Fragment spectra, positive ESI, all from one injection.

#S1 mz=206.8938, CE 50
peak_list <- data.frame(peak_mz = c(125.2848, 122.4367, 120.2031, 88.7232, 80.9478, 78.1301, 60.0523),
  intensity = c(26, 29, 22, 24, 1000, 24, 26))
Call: Likely salt cluster ion: CHO2Cl2Na4+. A better scan would help confirm this. Observed at 8.3 min.

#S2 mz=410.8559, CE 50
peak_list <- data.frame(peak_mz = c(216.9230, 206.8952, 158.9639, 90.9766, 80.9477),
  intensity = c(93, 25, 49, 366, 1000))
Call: Likely inorganic or metal-containing ion. Observed at 8.3 min.

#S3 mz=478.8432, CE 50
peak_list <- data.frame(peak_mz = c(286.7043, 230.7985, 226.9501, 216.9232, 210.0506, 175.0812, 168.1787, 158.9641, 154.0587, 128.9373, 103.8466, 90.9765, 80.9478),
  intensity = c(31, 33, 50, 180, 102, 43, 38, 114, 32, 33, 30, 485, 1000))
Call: Likely inorganic or metal-containing ion. Observed at 8.3 min.

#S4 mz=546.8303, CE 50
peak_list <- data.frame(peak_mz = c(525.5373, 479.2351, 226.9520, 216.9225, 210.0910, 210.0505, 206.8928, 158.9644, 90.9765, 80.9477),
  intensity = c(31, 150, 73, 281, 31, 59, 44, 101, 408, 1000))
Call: Likely inorganic or metal-containing ion. Observed at 8.3 min.

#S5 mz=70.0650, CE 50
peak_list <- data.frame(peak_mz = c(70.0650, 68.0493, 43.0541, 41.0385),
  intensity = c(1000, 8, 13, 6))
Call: Ion formula C4H8N+; adduct and structure open. May be an in-source fragment. Observed at 8.3 min.
Peaks: 70.0650: C4H8N+ (precursor) | 43.0541: C3H7+ (loss of HCN) | 41.0385: C3H5+ (loss of CH3N)

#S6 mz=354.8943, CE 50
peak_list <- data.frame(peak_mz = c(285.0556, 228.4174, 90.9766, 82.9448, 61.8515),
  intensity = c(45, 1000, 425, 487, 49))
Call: Likely inorganic or metal-containing ion. Observed at 8.3 min.

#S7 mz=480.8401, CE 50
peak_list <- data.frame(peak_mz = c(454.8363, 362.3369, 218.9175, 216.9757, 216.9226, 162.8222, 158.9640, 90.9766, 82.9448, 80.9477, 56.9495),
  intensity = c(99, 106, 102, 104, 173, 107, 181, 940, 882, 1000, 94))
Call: Likely inorganic or metal-containing ion. Observed at 8.3 min.

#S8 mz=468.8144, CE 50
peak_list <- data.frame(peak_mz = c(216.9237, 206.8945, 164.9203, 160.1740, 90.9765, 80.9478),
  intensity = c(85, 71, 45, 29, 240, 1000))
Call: Likely inorganic or metal-containing ion. Observed at 8.3 min.

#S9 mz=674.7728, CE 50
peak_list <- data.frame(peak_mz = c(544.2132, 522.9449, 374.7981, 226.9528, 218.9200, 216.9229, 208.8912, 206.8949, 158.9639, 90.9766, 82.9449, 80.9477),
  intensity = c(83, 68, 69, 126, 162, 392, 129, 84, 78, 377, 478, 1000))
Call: Likely inorganic or metal-containing ion. Observed at 8.3 min.

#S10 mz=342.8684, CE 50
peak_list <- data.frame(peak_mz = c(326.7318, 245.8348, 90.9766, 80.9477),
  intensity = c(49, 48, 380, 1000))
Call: Likely inorganic or metal-containing ion. Observed at 8.4 min.

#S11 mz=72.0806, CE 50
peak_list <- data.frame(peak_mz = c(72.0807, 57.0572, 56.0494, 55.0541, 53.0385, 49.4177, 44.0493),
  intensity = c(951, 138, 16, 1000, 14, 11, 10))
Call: Ion formula C4H10N+; adduct and structure open. May be an in-source fragment. Observed at 8.4 min.
Peaks: 72.0807: C4H10N+ (precursor) | 55.0541: C4H7+ (loss of NH3)

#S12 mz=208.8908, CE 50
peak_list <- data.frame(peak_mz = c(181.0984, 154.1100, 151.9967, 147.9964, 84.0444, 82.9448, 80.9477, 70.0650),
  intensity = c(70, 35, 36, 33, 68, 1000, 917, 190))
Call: Not annotated. Observed at 8.4 min.

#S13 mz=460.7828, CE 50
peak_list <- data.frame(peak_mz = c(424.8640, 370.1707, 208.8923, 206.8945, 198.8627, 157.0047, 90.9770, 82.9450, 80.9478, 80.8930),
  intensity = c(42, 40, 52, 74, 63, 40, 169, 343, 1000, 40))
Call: Likely inorganic or metal-containing ion. A better scan would help confirm this. Observed at 8.4 min.

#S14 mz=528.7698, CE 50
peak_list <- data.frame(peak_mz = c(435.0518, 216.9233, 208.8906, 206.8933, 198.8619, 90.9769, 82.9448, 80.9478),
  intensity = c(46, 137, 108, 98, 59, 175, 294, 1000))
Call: Likely inorganic or metal-containing ion. Observed at 8.4 min.

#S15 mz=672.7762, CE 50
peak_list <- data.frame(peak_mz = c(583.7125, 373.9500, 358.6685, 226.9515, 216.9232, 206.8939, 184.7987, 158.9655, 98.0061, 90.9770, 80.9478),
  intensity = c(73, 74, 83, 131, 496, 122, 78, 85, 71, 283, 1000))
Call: Likely inorganic or metal-containing ion. Observed at 8.4 min.

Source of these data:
Species: Escherichia coli
MS platform: Thermo Orbitrap Exploris 240
Strain: clinical isolate
Time: 0 h
Material: culture supernatant
Dose: 4x MIC
Study: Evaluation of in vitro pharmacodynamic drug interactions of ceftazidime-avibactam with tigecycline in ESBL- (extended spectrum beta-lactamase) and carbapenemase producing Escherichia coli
